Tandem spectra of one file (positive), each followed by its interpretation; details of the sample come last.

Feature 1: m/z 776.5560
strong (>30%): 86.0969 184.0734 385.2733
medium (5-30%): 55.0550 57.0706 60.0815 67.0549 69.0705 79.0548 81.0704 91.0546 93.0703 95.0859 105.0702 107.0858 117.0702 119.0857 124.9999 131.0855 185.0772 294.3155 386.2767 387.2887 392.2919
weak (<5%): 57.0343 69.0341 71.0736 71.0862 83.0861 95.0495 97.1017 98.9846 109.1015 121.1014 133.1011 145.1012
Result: Best ion formula, uncertain: C45H79NO7P+. Confidence 0.85. Retention 242 s.
Peak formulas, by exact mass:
392.2919 = C20H43NO4P+
387.2887 = C25H39O3+
294.3155 = C20H40N+
184.0734 = C5H15NO4P+
131.0855 = C10H11+
124.9999 = C2H6O4P+
121.1014 = C9H13+
119.0857 = C9H11+
117.0702 = C9H9+
107.0858 = C8H11+
105.0702 = C8H9+
95.0859 = C7H11+
93.0703 = C7H9+
91.0546 = C7H7+
86.0969 = C5H12N+
83.0861 = C6H11+
81.0704 = C6H9+
79.0548 = C6H7+
69.0705 = C5H9+
67.0549 = C5H7+
60.0815 = C3H10N+
57.0706 = C4H9+
55.0550 = C4H7+

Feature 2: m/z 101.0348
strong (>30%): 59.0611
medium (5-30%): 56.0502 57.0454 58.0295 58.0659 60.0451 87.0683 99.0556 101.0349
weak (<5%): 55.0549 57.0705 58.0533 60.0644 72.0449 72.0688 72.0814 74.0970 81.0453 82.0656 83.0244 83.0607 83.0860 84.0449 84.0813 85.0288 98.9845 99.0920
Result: Likely formula C3H4N2O2 ([M+H]+, ion C3H5N2O2+). Some main peaks are unassigned, so the spectrum may be mixed. Retention 244 s.

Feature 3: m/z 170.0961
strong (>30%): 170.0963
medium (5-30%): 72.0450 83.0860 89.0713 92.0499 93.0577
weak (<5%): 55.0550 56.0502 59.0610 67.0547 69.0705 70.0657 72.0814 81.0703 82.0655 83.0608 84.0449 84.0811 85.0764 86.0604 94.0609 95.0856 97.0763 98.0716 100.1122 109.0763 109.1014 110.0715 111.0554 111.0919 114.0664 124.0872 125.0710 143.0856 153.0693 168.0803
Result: The ion is C12H12N+. Retention 246 s.

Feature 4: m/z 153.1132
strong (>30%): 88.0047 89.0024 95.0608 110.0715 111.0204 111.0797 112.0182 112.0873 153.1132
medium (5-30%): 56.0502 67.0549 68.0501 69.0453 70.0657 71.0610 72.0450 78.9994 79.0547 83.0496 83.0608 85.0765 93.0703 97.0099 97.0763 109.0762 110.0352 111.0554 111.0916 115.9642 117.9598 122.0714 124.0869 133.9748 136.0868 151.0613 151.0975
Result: Best ion formula, uncertain: C7H13N4+. Confidence 0.83. Retention 238 s.
Peak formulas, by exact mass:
153.1132 = C7H13N4+ (precursor)
136.0868 = C7H10N3+ (NH3 lost)
124.0869 = C6H10N3+ (CH3N lost)
122.0714 = C6H8N3+ (CH5N lost)
112.0873 = C5H10N3+ (C2H3N lost)
111.0916 = C6H11N2+ (CH2N2 lost)
110.0715 = C5H8N3+ (C2H5N lost)
109.0762 = C6H9N2+ (CH4N2 lost)
97.0763 = C5H9N2+ (C2H4N2 lost)
95.0608 = C5H7N2+ (C2H6N2 lost)
85.0765 = C4H9N2+ (C3H4N2 lost)
83.0608 = C4H7N2+ (C3H6N2 lost)
71.0610 = C3H7N2+ (C4H6N2 lost)
70.0657 = C4H8N+ (C3H5N3 lost)
69.0453 = C3H5N2+ (C4H8N2 lost)
68.0501 = C4H6N+ (C3H7N3 lost)
67.0549 = C5H7+ (C2H6N4 lost)
56.0502 = C3H6N+ (C4H7N3 lost)

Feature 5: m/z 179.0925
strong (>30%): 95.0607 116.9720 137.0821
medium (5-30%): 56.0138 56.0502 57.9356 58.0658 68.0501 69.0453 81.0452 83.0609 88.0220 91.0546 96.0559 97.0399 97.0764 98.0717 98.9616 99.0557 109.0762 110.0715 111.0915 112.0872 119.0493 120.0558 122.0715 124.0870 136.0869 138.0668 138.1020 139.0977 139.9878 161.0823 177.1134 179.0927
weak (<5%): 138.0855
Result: Likely formula C8H10N4O ([M+H]+, ion C8H11N4O+). Confidence 0.81. Retention 243 s.
Peak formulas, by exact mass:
179.0927 = C8H11N4O+ (precursor)
161.0823 = C8H9N4+ (H2O lost)
138.0668 = C6H8N3O+ (C2H3N lost)
137.0821 = C6H9N4+ (C2H2O lost)
136.0869 = C7H10N3+ (HNCO lost)
124.0870 = C6H10N3+ (C2HNO lost)
122.0715 = C6H8N3+ (C2H3NO lost)
120.0558 = C6H6N3+ (C2H5NO lost)
112.0872 = C5H10N3+ (C3HNO lost)
111.0915 = C6H11N2+ (C2N2O lost)
110.0715 = C5H8N3+ (C3H3NO lost)
109.0762 = C6H9N2+ (C2H2N2O lost)
99.0557 = C4H7N2O+ (C4H4N2 lost)
98.0717 = C4H8N3+ (C4H3NO lost)
97.0764 = C5H9N2+ (C3H2N2O lost)
97.0399 = C4H5N2O+ (C4H6N2 lost)
96.0559 = C4H6N3+ (C4H5NO lost)
95.0607 = C5H7N2+ (C3H4N2O lost)
83.0609 = C4H7N2+ (C4H4N2O lost)
81.0452 = C4H5N2+ (C4H6N2O lost)
69.0453 = C3H5N2+
68.0501 = C4H6N+
58.0658 = C3H8N+
56.0502 = C3H6N+
56.0138 = C2H2NO+

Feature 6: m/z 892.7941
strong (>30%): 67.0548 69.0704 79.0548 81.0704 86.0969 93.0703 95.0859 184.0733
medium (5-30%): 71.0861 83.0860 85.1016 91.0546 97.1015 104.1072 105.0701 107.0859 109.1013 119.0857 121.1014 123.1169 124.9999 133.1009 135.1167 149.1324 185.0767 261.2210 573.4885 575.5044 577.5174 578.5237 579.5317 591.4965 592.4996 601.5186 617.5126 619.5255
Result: Small ions: 149.1324 C11H17+, 135.1167 C10H15+, 133.1009 C10H13+, 123.1169 C9H15+, 121.1014 C9H13+, 119.0857 C9H11+, 109.1013 C8H13+, 107.0859 C8H11+, 105.0701 C8H9+, 104.1072 C5H14NO+, 97.1015 C7H13+, 95.0859 C7H11+, 93.0703 C7H9+, 91.0546 C7H7+, 86.0969 C5H12N+, 85.1016 C6H13+, 83.0860 C6H11+, 81.0704 C6H9+, 79.0548 C6H7+, 71.0861 C5H11+, 69.0704 C5H9+, 67.0548 C5H7+. No formula scored well. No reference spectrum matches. Retention 244 s.

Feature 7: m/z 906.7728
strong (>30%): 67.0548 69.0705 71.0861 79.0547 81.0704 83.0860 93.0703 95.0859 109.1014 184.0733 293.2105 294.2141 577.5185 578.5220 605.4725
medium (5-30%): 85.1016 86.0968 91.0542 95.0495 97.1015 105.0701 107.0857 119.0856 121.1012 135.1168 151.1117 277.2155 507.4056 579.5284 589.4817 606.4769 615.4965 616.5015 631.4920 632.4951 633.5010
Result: Small ions: 135.1168 C10H15+, 121.1012 C9H13+, 119.0856 C9H11+, 109.1014 C8H13+, 107.0857 C8H11+, 105.0701 C8H9+, 97.1015 C7H13+, 95.0859 C7H11+, 95.0495 C6H7O+, 93.0703 C7H9+, 91.0542 C7H7+, 86.0968 C5H12N+, 85.1016 C6H13+, 83.0860 C6H11+, 81.0704 C6H9+, 79.0547 C6H7+, 71.0861 C5H11+, 69.0705 C5H9+, 67.0548 C5H7+. No formula scored well. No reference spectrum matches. Retention 243 s.

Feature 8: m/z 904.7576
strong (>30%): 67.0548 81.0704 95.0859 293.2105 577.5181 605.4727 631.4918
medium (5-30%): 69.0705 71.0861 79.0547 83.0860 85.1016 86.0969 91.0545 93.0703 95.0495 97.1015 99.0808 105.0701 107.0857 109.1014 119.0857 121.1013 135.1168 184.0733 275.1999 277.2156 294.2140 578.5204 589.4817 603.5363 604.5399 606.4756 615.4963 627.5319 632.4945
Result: Best ion formula, uncertain: C55H102NO8+. Confidence 0.56. Retention 246 s.
Peak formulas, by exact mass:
603.5363 = C39H71O4+
589.4817 = C37H65O5+
577.5181 = C37H69O4+
184.0733 = C9H12O4+•
135.1168 = C10H15+
121.1013 = C9H13+
119.0857 = C9H11+
109.1014 = C8H13+
107.0857 = C8H11+
105.0701 = C8H9+
99.0808 = C6H11O+
97.1015 = C7H13+
95.0859 = C7H11+
95.0495 = C6H7O+
93.0703 = C7H9+
91.0545 = C7H7+
85.1016 = C6H13+
83.0860 = C6H11+
81.0704 = C6H9+
79.0547 = C6H7+
71.0861 = C5H11+
69.0705 = C5H9+
67.0548 = C5H7+

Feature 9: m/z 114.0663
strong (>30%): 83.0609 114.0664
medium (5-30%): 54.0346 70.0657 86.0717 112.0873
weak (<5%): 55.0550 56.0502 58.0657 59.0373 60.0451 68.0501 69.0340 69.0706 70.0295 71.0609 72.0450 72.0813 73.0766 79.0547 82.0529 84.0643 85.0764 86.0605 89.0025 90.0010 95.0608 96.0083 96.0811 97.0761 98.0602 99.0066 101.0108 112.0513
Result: Likely formula C4H7N3O ([M+H]+, ion C4H8N3O+). Retention 245 s.

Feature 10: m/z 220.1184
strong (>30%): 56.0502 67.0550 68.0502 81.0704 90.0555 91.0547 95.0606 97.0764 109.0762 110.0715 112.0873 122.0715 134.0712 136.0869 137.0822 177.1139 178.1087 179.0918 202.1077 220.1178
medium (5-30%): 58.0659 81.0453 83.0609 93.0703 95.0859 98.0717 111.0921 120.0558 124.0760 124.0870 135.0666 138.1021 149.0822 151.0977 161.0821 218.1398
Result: Neutral losses: H2O to 202.1077, C2H2O to 178.1087, HNCO to 177.1139, C6H10O5 to 58.0659. Small ions: 136.0869 C7H10N3+, 134.0712 C7H8N3+, 124.0870 C6H10N3+, 122.0715 C6H8N3+, 120.0558 C6H6N3+, 112.0873 C5H10N3+, 111.0921 C6H11N2+, 110.0715 C5H8N3+, 109.0762 C6H9N2+, 98.0717 C4H8N3+, 97.0764 C5H9N2+, 95.0606 C5H7N2+, 90.0555 C3H8NO2+, 83.0609 C4H7N2+, 81.0704 C6H9+, 81.0453 C4H5N2+, 68.0502 C4H6N+, 67.0550 C5H7+, 58.0659 C3H8N+, 56.0502 C3H6N+. No formula scored well. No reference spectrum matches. Retention 242 s.

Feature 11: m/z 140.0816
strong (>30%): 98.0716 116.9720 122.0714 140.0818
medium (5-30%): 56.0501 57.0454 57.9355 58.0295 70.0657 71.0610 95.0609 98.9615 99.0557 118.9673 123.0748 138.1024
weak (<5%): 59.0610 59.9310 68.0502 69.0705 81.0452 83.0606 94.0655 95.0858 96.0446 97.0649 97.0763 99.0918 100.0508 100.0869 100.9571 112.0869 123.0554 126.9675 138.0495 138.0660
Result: Likely formula C6H9N3O ([M+H]+, ion C6H10N3O+). Confidence 0.86. Retention 245 s.
Peak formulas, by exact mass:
140.0818 = C6H10N3O+ (precursor)
122.0714 = C6H8N3+ (H2O lost)
99.0557 = C4H7N2O+ (C2H3N lost)
98.0716 = C4H8N3+ (C2H2O lost)
95.0609 = C5H7N2+ (CH3NO lost)
81.0452 = C4H5N2+ (C2H5NO lost)
71.0610 = C3H7N2+ (C3H3NO lost)
70.0657 = C4H8N+ (C2H2N2O lost)
58.0295 = C2H4NO+ (C4H6N2 lost)
57.0454 = C2H5N2+ (C4H5NO lost)
56.0501 = C3H6N+ (C3H4N2O lost)

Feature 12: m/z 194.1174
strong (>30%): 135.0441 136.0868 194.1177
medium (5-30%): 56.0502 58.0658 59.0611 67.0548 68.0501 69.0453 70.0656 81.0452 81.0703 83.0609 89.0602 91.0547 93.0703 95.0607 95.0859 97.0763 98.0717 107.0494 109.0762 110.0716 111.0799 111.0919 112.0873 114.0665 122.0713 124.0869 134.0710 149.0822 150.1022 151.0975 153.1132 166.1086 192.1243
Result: Likely formula C11H15NO2 ([M+H]+, ion C11H16NO2+). Retention 240 s.

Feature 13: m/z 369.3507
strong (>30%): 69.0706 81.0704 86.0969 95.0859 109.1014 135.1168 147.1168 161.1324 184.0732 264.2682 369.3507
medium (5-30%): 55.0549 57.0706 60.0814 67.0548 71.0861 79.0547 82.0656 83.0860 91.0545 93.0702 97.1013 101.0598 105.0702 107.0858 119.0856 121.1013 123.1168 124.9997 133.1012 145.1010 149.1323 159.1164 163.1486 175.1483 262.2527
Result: Small ions: 163.1486 C12H19+, 161.1324 C12H17+, 149.1323 C11H17+, 147.1168 C11H15+, 145.1010 C11H13+, 135.1168 C10H15+, 133.1012 C10H13+, 123.1168 C9H15+, 121.1013 C9H13+, 119.0856 C9H11+, 109.1014 C8H13+, 107.0858 C8H11+, 105.0702 C8H9+, 97.1013 C7H13+, 95.0859 C7H11+, 93.0702 C7H9+, 91.0545 C7H7+, 86.0969 C5H12N+, 83.0860 C6H11+, 82.0656 C5H8N+, 81.0704 C6H9+, 79.0547 C6H7+, 71.0861 C5H11+, 69.0706 C5H9+, 67.0548 C5H7+, 60.0814 C3H10N+, 57.0706 C4H9+, 55.0549 C4H7+. No formula scored well. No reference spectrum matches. Retention 240 s.

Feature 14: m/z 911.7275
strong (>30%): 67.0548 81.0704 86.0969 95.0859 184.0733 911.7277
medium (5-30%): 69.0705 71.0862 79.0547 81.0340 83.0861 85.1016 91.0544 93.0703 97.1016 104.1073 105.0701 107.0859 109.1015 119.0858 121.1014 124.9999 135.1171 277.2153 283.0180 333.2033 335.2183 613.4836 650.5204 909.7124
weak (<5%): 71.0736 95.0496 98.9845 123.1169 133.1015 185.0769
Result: Small ions: 135.1171 C10H15+, 121.1014 C9H13+, 119.0858 C9H11+, 109.1015 C8H13+, 107.0859 C8H11+, 105.0701 C8H9+, 104.1073 C5H14NO+, 97.1016 C7H13+, 95.0859 C7H11+, 93.0703 C7H9+, 91.0544 C7H7+, 86.0969 C5H12N+, 85.1016 C6H13+, 83.0861 C6H11+, 81.0704 C6H9+, 81.0340 C5H5O+, 79.0547 C6H7+, 71.0862 C5H11+, 69.0705 C5H9+, 67.0548 C5H7+. No formula scored well. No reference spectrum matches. Retention 240 s.

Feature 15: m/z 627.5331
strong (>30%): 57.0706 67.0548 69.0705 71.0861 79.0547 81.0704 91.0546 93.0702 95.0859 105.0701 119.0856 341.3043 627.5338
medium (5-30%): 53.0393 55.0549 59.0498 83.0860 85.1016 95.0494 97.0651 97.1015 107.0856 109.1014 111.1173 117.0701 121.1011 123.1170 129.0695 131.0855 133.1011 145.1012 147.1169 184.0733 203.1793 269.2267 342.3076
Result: Best ion formula, uncertain: C41H71O4+. Confidence 0.51. Retention 237 s.
Peak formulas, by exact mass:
627.5338 = C41H71O4+ (precursor)
269.2267 = C20H29+
203.1793 = C15H23+
184.0733 = C9H12O4+•
147.1169 = C11H15+
145.1012 = C11H13+
133.1011 = C10H13+
131.0855 = C10H11+
129.0695 = C10H9+
123.1170 = C9H15+
121.1011 = C9H13+
119.0856 = C9H11+
117.0701 = C9H9+
111.1173 = C8H15+
109.1014 = C8H13+
107.0856 = C8H11+
105.0701 = C8H9+
97.1015 = C7H13+
97.0651 = C6H9O+
95.0859 = C7H11+
95.0494 = C6H7O+
93.0702 = C7H9+
91.0546 = C7H7+
85.1016 = C6H13+
83.0860 = C6H11+
81.0704 = C6H9+
79.0547 = C6H7+
71.0861 = C5H11+
69.0705 = C5H9+
67.0548 = C5H7+
59.0498 = C3H7O+
57.0706 = C4H9+
55.0549 = C4H7+
53.0393 = C4H5+

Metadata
Sample origin: Mus musculus
Instrument: Q Exactive
Treatment: vehicle
Extract: methanol-water (1:1)
Method: C8 column, positive mode, Q Exactive
Latitude and longitude as deposited: 35.19 N, 97.44 W
Material: heart slices
Dataset: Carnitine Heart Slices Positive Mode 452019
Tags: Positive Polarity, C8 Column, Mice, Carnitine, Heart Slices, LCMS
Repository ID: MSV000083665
